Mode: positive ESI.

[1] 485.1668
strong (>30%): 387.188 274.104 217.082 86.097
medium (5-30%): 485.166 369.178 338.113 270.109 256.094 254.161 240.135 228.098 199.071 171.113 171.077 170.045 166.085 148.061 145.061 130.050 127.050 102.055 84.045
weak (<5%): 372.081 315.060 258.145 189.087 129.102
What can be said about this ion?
By mass alone: 171.113 C8H15N2O2+, 171.077 C7H11N2O3+, 148.061 C5H10NO4+, 145.061 C5H9N2O3+, 130.050 C5H8NO3+, 127.050 C5H7N2O2+, 102.055 C4H8NO2+, 86.097 C5H12N+, 84.045 C4H6NO+. No confident formula. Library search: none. Retention time: 0.6 min.

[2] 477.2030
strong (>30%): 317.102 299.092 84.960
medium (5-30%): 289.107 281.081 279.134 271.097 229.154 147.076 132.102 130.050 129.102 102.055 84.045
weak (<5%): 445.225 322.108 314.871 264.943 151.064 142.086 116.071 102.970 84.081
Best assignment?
By mass alone: 147.076 C5H11N2O3+, 132.102 C6H14NO2+, 130.050 C5H8NO3+, 102.055 C4H8NO2+, 84.045 C4H6NO+. No confident formula. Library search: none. Retention time: 1.5 min.

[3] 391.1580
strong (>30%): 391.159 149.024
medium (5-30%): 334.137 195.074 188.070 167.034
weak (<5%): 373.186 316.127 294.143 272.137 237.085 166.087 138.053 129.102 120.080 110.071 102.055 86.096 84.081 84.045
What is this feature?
By mass alone: 129.102 C6H13N2O+, 120.080 C8H10N+, 102.055 C4H8NO2+, 86.096 C5H12N+, 84.081 C5H10N+, 84.045 C4H6NO+. No confident formula. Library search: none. Retention time: 1.9 min.

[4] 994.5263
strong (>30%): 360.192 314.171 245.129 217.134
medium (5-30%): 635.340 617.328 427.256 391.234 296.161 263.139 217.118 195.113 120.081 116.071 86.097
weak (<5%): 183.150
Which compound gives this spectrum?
By mass alone: 120.081 C8H10N+, 116.071 C5H10NO2+, 86.097 C5H12N+. No confident formula. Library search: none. Retention time: 2.2 min.

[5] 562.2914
strong (>30%): 229.155 [C11H21N2O3+]
medium (5-30%): 360.196 [C16H30N3O4S+] 185.092 [C8H13N2O3+] 104.053 [C4H10NS+]
weak (<5%): 316.133 [C13H22N3O4S+] 130.087 [C6H12NO2+]
Best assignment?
Likely formula C24H43N5O8S ([M+H]+, ion C24H44N5O8S+). Confidence 0.89. Retention time: 2.3 min.

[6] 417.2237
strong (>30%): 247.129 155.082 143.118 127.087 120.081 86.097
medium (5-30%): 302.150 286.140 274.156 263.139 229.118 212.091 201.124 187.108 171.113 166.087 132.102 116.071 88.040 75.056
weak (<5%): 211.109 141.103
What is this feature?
By mass alone: 171.113 C8H15N2O2+, 155.082 C7H11N2O2+, 143.118 C7H15N2O+, 132.102 C6H14NO2+, 127.087 C6H11N2O+, 120.081 C8H10N+, 116.071 C5H10NO2+, 88.040 C3H6NO2+, 86.097 C5H12N+, 75.056 C2H7N2O+. Ranked ion formulas (unconfirmed): C19H33N2O8+ (88% of fragment height). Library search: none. Retention time: 2.4 min.

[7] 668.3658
strong (>30%): 326.208 [C16H28N3O4+] 229.155 [C11H21N2O3+]
medium (5-30%): 230.078 [C8H12N3O5+] 212.103 [C9H14N3O3+] 183.150 [C10H19N2O+] 86.097 [C5H12N+]
weak (<5%): 440.257 412.220 [C18H30N5O6+] 126.055 [C6H8NO2+]
Which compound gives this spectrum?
Best ion formula, uncertain: C35H50N5O8+. Confidence 0.55. Retention time: 2.5 min.

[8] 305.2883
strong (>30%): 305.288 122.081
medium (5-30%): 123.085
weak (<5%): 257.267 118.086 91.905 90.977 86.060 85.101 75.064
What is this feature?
Best ion formula, uncertain: C17H38NO3+. What was isolated is the M+1 isotope of that ion. Confidence 0.78. Retention time: 4.7 min.

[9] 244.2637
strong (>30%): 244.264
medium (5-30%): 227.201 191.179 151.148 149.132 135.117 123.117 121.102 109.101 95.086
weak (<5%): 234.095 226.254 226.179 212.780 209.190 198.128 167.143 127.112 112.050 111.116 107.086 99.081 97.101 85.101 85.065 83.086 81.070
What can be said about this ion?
Mass differences fit H2O to 226.254. By mass alone: 85.101 C6H13+. No confident formula. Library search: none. Retention time: 4.8 min.

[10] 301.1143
strong (>30%): 301.115 [precursor] 84.081 [C5H10N+]
medium (5-30%): 284.091 [C9H19NO7P+ loss of NH3] 283.106 [C9H20N2O6P+ loss of H2O] 266.080 [C9H17NO6P+ loss of H2O + NH3] 155.010 [C3H8O5P+] 130.087 [C6H12NO2+] 129.103 [C6H13N2O+] 101.107 [C5H13N2+]
What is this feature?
Likely formula C9H21N2O7P ([M+H]+, ion C9H22N2O7P+). Confidence 0.76. Retention time: 5.3 min.
Chance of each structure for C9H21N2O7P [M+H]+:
  NCCCCC(N)C(=O)OCC(O)COP(=O)(O)O (in silico) 0.18
  not listed 0.82

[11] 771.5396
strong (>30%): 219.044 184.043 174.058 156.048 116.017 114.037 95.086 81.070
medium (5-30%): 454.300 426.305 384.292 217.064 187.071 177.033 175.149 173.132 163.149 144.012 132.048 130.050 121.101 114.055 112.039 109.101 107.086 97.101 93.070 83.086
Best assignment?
By mass alone: 173.132 C13H17+, 163.149 C12H19+, 130.050 C5H8NO3+, 121.101 C9H13+, 114.055 C5H8NO2+, 112.039 C5H6NO2+, 109.101 C8H13+, 107.086 C8H11+, 97.101 C7H13+, 95.086 C7H11+, 93.070 C7H9+, 83.086 C6H11+, 81.070 C6H9+. No confident formula. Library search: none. Retention time: 5.8 min.

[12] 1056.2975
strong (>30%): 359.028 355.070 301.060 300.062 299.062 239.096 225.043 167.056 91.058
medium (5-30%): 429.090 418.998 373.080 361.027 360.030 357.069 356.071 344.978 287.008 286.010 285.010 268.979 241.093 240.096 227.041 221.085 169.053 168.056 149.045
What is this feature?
Likely siloxane background ion. Confidence 0.95. Retention time: 6.6 min.

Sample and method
Organism or sample type: Bacillus subtilis
MS platform: Q Exactive
Study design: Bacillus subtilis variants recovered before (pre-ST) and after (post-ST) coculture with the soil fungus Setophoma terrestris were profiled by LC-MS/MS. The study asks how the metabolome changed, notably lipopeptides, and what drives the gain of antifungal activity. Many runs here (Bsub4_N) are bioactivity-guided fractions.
Data set: Bacillus-Fungus interaction IV
